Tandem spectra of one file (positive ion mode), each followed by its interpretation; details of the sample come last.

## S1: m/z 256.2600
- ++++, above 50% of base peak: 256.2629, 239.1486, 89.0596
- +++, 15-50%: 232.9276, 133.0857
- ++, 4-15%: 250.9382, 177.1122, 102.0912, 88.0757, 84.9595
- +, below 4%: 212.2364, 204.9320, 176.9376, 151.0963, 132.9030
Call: Not annotated. Observed at 8.8 min.

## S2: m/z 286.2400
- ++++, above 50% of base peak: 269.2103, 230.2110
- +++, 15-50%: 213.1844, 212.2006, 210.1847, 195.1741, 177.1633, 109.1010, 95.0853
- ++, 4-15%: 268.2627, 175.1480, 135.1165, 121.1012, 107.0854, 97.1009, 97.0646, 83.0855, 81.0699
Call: Tentative composition C16H32NO3+. Confidence 0.78. Observed at 9.2 min.

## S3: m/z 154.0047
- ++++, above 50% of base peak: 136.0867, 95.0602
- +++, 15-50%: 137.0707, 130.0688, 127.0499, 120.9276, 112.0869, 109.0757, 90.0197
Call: No annotation. Observed at 9.1 min.
